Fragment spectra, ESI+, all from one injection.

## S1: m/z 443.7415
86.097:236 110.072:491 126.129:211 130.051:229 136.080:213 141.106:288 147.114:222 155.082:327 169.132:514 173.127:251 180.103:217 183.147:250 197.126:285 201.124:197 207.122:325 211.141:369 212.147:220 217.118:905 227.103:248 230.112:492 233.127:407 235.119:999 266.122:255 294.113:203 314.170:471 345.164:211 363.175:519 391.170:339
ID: Small ions: 126.129 C8H16N+, 86.097 C5H12N+. No formula scored well. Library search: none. Eluted at 213 s.

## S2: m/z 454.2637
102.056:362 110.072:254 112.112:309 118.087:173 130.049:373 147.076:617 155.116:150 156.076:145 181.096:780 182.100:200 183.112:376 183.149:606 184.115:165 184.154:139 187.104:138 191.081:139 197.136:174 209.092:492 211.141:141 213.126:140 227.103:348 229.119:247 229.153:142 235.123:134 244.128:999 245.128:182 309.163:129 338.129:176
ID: Small ions: 118.087 C5H12NO2+, 112.112 C7H14N+, 102.056 C4H8NO2+. No formula scored well. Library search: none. Eluted at 210 s.

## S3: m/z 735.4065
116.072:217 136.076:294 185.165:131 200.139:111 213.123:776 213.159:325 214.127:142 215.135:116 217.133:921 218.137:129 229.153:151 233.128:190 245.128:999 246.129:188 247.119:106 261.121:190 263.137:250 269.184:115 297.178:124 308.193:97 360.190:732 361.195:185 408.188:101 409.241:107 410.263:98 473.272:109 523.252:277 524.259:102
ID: [M+H]+ of C39H54N6O8; a weak lead is CC(C)CC(N)C(=O)NC(C(=O)NC(Cc1ccc(O)cc1)C(=O)N1CCCC1C(=O)NC(Cc1ccccc1)C(=O)N1CCCC1C(=O)O)C(C)C or something close to it. Class: Polypeptides. Estimated probability 0.52. Eluted at 304 s.
Peak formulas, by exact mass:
  408.188 = C18H26N5O6+
  308.193 = C11H26N5O5+
  261.121 = C9H17N4O5+
  233.128 = C13H17N2O2+
  217.133 = C13H17N2O+
  200.139 = C9H18N3O2+
  185.165 = C10H21N2O+
  136.076 = C8H10NO+
  116.072 = C5H10NO2+
Chance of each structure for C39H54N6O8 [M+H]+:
  CC(C)CC(N)C(=O)NC(C(=O)NC(Cc1ccc(O)cc1)C(=O)N1CCCC1C(=O)NC(Cc1ccccc1)C(=O)N1CCCC1C(=O)O)C(C)C (0.38)
  CCC(C)C(NC(=O)C(N)C(C)C)C(=O)NC(Cc1ccc(O)cc1)C(=O)N1CCCC1C(=O)NC(Cc1ccccc1)C(=O)N1CCCC1C(=O)O (in silico) (0.03)
  none of these (0.59)

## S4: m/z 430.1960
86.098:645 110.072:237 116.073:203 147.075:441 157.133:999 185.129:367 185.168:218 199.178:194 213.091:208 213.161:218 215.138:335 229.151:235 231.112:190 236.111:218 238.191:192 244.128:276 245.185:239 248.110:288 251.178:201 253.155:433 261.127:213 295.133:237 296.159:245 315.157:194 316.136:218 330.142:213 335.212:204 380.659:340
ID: Small ions: 86.098 C5H12N+. No formula scored well. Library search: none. Eluted at 290 s.

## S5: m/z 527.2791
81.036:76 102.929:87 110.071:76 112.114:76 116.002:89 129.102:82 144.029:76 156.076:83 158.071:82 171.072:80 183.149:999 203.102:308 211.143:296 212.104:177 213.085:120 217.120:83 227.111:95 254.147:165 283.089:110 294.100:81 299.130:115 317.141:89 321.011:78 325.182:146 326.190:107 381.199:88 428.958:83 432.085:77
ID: Small ions: 112.114 C7H14N+, 81.036 C5H5O+. No formula scored well. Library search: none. Eluted at 189 s.

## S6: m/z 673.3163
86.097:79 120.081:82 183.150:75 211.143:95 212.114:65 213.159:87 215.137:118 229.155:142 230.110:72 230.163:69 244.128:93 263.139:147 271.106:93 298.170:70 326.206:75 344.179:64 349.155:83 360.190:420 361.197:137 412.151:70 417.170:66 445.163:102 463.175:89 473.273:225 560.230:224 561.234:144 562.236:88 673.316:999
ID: Ion C30H46N6NaO10+, likely [M+Na]+ of C30H46N6O10; structure open. Another ion of the same compound would help confirm this. Estimated probability 0.71. Eluted at 305 s.
Peak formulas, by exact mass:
  673.316 = precursor
  215.137 = C8H20N2NaO3+
  183.150 = C10H19N2O+
  120.081 = C8H10N+
  86.097 = C5H12N+

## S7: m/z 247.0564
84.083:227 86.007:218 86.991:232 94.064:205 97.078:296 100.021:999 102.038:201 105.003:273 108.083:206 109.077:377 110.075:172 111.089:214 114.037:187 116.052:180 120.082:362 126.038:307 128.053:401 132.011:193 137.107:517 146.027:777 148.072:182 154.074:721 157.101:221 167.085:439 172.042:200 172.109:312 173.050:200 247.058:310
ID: Small ions: 109.077 C6H9N2+. Candidate ion formulas, none certain: C9H15N2O2S2+ (83% of fragment height). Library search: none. Eluted at 238 s.

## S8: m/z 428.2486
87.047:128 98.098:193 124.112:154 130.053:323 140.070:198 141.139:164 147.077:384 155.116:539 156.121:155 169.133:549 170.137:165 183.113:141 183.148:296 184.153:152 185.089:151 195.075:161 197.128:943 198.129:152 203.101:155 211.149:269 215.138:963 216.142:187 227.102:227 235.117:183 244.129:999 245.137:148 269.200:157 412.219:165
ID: Small ions: 141.139 C8H17N2+, 98.098 C6H12N+. No formula scored well. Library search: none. Eluted at 163 s.

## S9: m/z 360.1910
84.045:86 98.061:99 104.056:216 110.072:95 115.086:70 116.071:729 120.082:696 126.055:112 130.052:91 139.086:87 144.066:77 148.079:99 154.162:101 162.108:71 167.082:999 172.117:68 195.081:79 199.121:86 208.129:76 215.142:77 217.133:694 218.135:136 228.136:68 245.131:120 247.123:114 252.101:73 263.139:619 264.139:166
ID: Small ions: 120.082 C8H10N+, 116.071 C5H10NO2+, 115.086 C5H11N2O+, 84.045 C4H6NO+. Candidate ion formulas, none certain: C19H26N3O4+ (84% of fragment height). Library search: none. Eluted at 220 s.

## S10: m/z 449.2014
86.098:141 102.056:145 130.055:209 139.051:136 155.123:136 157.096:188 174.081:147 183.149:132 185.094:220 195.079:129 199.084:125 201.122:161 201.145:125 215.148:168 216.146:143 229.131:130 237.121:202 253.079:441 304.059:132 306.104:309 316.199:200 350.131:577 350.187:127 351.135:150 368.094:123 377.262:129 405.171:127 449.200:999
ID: Ion formula probably C19H30N4NaO7+. Another ion of the same compound would help confirm this. Estimated probability 0.59. Eluted at 162 s.
Peak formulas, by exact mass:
  449.200 = precursor
  405.171 = C17H26N4NaO6+ (loss of C2H4O)
  350.131 = C14H21N3NaO6+ (loss of C5H9NO)
  316.199 = C16H27N3NaO2+ (loss of C3H3NO5)
  306.104 = C12H17N3NaO5+ (loss of C7H13NO2)
  216.146 = C11H19N3Na+
  215.148 = C7H20N4NaO2+
  157.096 = C5H14N2NaO2+
  102.056 = C4H8NO2+
  86.098 = C5H12N+

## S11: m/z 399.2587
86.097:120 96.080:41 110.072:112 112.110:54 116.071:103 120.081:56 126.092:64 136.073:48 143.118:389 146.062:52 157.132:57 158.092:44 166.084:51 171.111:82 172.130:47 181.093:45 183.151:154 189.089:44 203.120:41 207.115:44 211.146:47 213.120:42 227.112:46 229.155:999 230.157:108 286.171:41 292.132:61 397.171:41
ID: Ion C19H35N4O5+, likely [M+H]+ of C19H34N4O5; structure open. Estimated probability 0.80. Eluted at 237 s.
Peak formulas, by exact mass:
  229.155 = C11H21N2O3+ (loss of C8H14N2O2)
  227.112 = C9H15N4O3+ (loss of C10H20O2)
  213.120 = C5H17N4O5+ (loss of C14H18)
  211.146 = C11H19N2O2+ (loss of C8H16N2O3)
  207.115 = C11H15N2O2+ (loss of C8H20N2O3)
  203.120 = C12H15N2O+ (loss of C7H20N2O4)
  189.089 = C7H13N2O4+
  183.151 = C10H19N2O+
  181.093 = C4H13N4O4+
  166.084 = C4H12N3O4+
  158.092 = C6H12N3O2+
  146.062 = C9H8NO+
  143.118 = C7H15N2O+
  136.073 = C3H10N3O3+
  126.092 = C7H12NO+
  120.081 = C8H10N+
  116.071 = C5H10NO2+
  110.072 = C5H8N3+
  96.080 = C6H10N+
  86.097 = C5H12N+
Chance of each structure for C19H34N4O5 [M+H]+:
  CCC(C)C(NC(=O)C1CCCN1C(=O)C(NC(=O)C(C)N)C(C)C)C(=O)O (0.15)
  none of these (0.85)

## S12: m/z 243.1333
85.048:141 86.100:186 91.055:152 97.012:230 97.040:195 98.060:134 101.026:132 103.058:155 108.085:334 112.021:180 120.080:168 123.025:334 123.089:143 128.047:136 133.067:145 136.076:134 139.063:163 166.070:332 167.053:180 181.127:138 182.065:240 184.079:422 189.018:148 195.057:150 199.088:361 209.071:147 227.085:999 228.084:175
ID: Ion formula probably C11H19N2O4+. Much of the strong signal is not assigned to this ion. Eluted at 196 s.

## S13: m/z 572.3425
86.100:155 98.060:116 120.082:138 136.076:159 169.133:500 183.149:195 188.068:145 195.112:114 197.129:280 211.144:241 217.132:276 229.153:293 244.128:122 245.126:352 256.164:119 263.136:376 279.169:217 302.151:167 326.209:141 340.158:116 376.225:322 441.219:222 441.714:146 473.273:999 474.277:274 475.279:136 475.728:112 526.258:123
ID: Ion C30H46N5O6+, likely [M+H]+ of C30H45N5O6; structure open. A better scan would help confirm this. Estimated probability 0.80. Eluted at 300 s.
Peak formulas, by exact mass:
  473.273 = C25H37N4O5+ (loss of C5H9NO)
  441.219 = C23H29N4O5+ (loss of C7H17NO)
  340.158 = C20H22NO4+
  302.151 = C16H20N3O3+
  263.136 = C9H19N4O5+
  245.126 = C9H17N4O4+
  229.153 = C11H21N2O3+
  211.144 = C11H19N2O2+
  197.129 = C10H17N2O2+
  188.068 = C6H10N3O4+
  183.149 = C10H19N2O+
  169.133 = C9H17N2O+
  136.076 = C8H10NO+
  120.082 = C8H10N+
  98.060 = C5H8NO+
Chance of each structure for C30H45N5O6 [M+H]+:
  CC(C)CC(NC(=O)C(Cc1ccccc1)NC(=O)C1CCCN1C(=O)C1CCCN1C(=O)C(N)C(C)C)C(=O)O (0.40)
  CCC(C)C(NC(=O)C(Cc1ccccc1)NC(=O)C1CCCN1C(=O)C1CCCN1C(=O)C(N)C(C)C)C(=O)O (in silico) (0.03)
  none of these (0.57)

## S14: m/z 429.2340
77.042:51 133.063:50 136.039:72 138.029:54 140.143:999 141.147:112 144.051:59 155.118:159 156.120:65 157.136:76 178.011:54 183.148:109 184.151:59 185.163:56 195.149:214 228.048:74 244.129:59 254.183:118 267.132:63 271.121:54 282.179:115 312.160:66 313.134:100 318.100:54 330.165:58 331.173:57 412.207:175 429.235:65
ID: Mass differences fit NH3 to 412.207. Small ions: 140.143 C9H18N+, 138.029 C5H4N3O2+. No formula scored well. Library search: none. Eluted at 194 s.

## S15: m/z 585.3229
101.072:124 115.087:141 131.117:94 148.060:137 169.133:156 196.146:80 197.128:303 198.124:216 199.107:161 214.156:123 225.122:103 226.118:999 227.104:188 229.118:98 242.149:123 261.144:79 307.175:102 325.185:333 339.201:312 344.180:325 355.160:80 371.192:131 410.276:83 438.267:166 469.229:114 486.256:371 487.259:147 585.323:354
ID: [M+H]+ of C26H44N6O9; a weak lead is CC(C)CC(NC(=O)C(CCC(N)=O)NC(=O)C1CCCN1C(=O)C(N)C(C)C)C(=O)NC(CCC(=O)O)C(=O)O or something close to it. A better scan would help confirm this. Estimated probability 0.50. Eluted at 226 s.
Peak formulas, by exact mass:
  585.323 = precursor
  486.256 = C21H36N5O8+ (loss of C5H9NO)
  469.229 = C21H33N4O8+ (loss of C5H12N2O)
  438.267 = C20H40NO9+ (loss of C6H5N5)
  226.118 = C10H16N3O3+
  214.156 = C10H20N3O2+
  198.124 = C9H16N3O2+
  196.146 = C10H18N3O+
  169.133 = C9H17N2O+
  148.060 = C5H10NO4+
  115.087 = C5H11N2O+
  101.072 = C4H9N2O+
Chance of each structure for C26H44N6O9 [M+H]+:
  CC(C)CC(NC(=O)C(CCC(N)=O)NC(=O)C1CCCN1C(=O)C(N)C(C)C)C(=O)NC(CCC(=O)O)C(=O)O (0.18)
  CCC(C)C(NC(=O)C(CCC(N)=O)NC(=O)C1CCCN1C(=O)C(N)C(C)C)C(=O)NC(CCC(=O)O)C(=O)O (in silico) (0.03)
  none of these (0.79)

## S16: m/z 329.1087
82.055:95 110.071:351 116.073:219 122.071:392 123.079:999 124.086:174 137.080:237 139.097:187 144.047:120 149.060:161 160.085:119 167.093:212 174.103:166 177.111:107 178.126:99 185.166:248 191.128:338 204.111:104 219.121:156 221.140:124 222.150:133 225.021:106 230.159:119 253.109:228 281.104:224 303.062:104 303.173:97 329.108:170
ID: Mass differences fit CH4S to 281.104. Small ions: 116.073 C5H10NO2+. Candidate ion formulas, none certain: C12H17N4O7+ (87% of fragment height). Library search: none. Eluted at 136 s.

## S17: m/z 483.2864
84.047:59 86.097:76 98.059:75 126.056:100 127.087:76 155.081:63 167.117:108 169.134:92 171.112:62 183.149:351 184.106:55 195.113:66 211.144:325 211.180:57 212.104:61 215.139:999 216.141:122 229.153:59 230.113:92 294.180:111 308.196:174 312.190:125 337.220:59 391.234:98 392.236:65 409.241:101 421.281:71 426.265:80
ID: Small ions: 86.097 C5H12N+. Candidate ion formulas, none certain: C28H39N2O5+ (95% of fragment height). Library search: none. Eluted at 274 s.

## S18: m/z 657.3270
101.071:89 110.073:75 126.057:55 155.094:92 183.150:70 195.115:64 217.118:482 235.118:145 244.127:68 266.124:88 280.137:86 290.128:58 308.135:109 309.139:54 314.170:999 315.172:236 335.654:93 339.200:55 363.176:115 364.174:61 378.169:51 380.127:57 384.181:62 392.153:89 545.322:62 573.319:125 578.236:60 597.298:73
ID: Ion formula probably C32H45N6O9+. Another ion of the same compound would help confirm this. Estimated probability 0.90. Eluted at 220 s.
Peak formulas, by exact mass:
  392.153 = C23H22NO5+
  380.127 = C20H18N3O5+
  244.127 = C5H18N5O6+
  195.115 = C10H15N2O2+
  183.150 = C10H19N2O+
  155.094 = C6H11N4O+
  126.057 = C6H8NO2+
  110.073 = C5H8N3+
  101.071 = C4H9N2O+

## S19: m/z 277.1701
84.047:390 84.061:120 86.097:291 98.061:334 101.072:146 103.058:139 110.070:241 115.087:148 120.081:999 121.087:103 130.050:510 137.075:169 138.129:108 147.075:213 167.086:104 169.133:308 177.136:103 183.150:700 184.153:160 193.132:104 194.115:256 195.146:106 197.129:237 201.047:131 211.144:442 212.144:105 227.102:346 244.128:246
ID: Small ions: 138.129 C9H16N+, 115.087 C5H11N2O+, 101.072 C4H9N2O+, 86.097 C5H12N+. No formula scored well. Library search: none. Eluted at 231 s.

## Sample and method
Species: Staphylococcus aureus
Mass spectrometer: maxis
Preparation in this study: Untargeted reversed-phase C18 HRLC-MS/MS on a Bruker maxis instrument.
Medium: RPMI
Project: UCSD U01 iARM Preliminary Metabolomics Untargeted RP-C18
